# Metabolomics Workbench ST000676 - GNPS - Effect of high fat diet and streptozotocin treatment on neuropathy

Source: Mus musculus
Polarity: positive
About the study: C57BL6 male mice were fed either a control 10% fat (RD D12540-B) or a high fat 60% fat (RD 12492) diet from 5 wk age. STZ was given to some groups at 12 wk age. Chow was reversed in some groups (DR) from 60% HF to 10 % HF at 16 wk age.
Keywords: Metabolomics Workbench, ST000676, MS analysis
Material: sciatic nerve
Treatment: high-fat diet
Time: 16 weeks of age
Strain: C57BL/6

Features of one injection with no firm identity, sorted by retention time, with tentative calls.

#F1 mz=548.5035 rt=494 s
107.0495 ; intensité 15 = C7H7O+ | 121.0601 ; intensité 1 | 149.0595 ; intensité 34 = C9H9O2+
163.1105 ; intensité 7 = C11H15O+ | 167.0694 ; intensité 22 = C9H11O3+ | 205.1250 ; intensité 3
219.1760 ; intensité 5 | 419.3496 ; intensité 77 = C27H47O3+ | 473.9235 ; intensité 1
475.4139 ; intensité 100 = C31H55O3+ (loss of C4H11N) | 531.4704 ; intensité 5 | 531.4885 ; intensité 11
548.5024 ; intensité 94 = C35H66NO3+ precursor
Assignment: [M+NH4]+ of C35H62O3; probably Irganox 1076, CCCCCCCCCCCCCCCCCCOC(=O)CCc1cc(C(C)(C)C)c(O)c(C(C)(C)C)c1 or a near isomer. Class: Fatty Acyls. Confidence 0.77.
Chance of each structure for C35H62O3 [M+NH4]+: Irganox 1076, CCCCCCCCCCCCCCCCCCOC(=O)CCc1cc(C(C)(C)C)c(O)c(C(C)(C)C)c1 (0.77); octadecyl 3-(2,3-ditert-butyl-4-hydroxyphenyl)propanoate, CCCCCCCCCCCCCCCCCCOC(=O)CCc1ccc(O)c(C(C)(C)C)c1C(C)(C)C (0.03); not listed (0.20)

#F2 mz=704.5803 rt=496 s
145.0864 ; intensité 1 | 245.2290 ; intensité 1 | 261.2256 ; intensité 1
263.2361 ; intensité 2 = C18H31O+ | 381.2990 ; intensité 1 | 405.3019 ; intensité 3
407.3156 ; intensité 47 = C25H43O4+ | 409.3297 ; intensité 5 = C25H45O4+ | 433.3257 ; intensité 1
571.4750 ; intensité 1 | 599.5029 ; intensité 32 = C39H67O4+ | 669.5468 ; intensité 1
687.5525 ; intensité 15 = C43H75O6+ (loss of NH3) | 704.5834 ; intensité 100 = C43H78NO6+ precursor
Assignment: Ion C43H78NO6+, likely [M+NH4]+ of C43H74O6; structure open. Class: Glycerolipids. Confidence 0.98.

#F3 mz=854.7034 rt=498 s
184.0734 ; intensité 5 | 264.2687 ; intensité 4 | 290.2835 ; intensité 4 = C20H36N+
292.3015 ; intensité 1 | 644.6332 ; intensité 4 = C43H82NO2+ | 656.6312 ; intensité 29 = C44H82NO2+
658.6487 ; intensité 3 | 674.6443 ; intensité 34 = C44H84NO3+ | 692.6538 ; intensité 4 = C44H86NO4+
795.5331 ; intensité 2 | 795.5851 ; intensité 1 | 836.6964 ; intensité 100 = C50H94NO8+ (loss of H2O)
Assignment: Tentatively the lipid HexCer 44:2;O3 (C50H95NO9, [M+H]+). Confidence 0.51.

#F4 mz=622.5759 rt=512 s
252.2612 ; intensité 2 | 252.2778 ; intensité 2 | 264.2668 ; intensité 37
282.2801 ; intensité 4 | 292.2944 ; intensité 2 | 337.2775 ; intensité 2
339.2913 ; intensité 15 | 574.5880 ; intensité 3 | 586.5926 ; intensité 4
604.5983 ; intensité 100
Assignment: The ion is C39H76NO4+. Some main peaks are unassigned, so the spectrum may be mixed.

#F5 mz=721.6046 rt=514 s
59.0626 ; intensité 13 | 184.0774 ; intensité 2 | 283.2859 ; intensité 1
284.2956 ; intensité 1 = C18H38NO+ | 313.2764 ; intensité 1 | 342.3035 ; intensité 1
580.5271 ; intensité 2 = C36H70NO4+ | 606.5223 ; intensité 2 = C41H68NO2+ | 606.5552 ; intensité 17
721.6021 ; intensité 100 = C43H81N2O6+ precursor
Assignment: Best ion formula, uncertain: C43H81N2O6+. Another ion of the same compound would help confirm this. Confidence 0.58.

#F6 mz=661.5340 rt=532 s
264.2686 ; intensité 10 = C18H34N+ | 265.2706 ; intensité 8 | 301.1388 ; intensité 2 = C13H21N2O6+
383.3100 ; intensité 1 | 383.3241 ; intensité 1 = C22H43N2O3+ | 405.2850 ; intensité 4 = C21H41O7+
461.3279 ; intensité 2 | 573.4969 ; intensité 2 | 643.6439 ; intensité 1
643.6743 ; intensité 1 | 661.5386 ; intensité 100 = C36H73N2O8+ precursor
Assignment: Tentatively the lipid HexCer 30:1;O2 (C36H69NO8, [M+NH4]+). Confidence 0.66.

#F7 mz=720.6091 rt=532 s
282.2742 ; intensité 3 | 283.2838 ; intensité 3 | 310.3130 ; intensité 4
313.2783 ; intensité 3 | 339.2924 ; intensité 2 | 340.2926 ; intensité 3
421.3302 ; intensité 12 = C26H45O4+ | 423.3468 ; intensité 12 = C26H47O4+ | 579.5203 ; intensité 4
601.5193 ; intensité 17 = C39H69O4+ | 605.5490 ; intensité 26 = C39H73O4+ | 702.5388 ; intensité 2
703.6017 ; intensité 5 | 720.6089 ; intensité 100 = C44H82NO6+ precursor
Assignment: Best ion formula, uncertain: C44H82NO6+.

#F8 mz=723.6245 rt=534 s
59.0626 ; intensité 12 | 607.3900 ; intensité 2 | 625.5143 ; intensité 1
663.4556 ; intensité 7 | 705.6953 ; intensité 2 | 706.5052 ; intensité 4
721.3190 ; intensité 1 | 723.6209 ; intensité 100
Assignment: Best ion formula, uncertain: C43H83N2O6+. Another ion of the same compound would help confirm this.
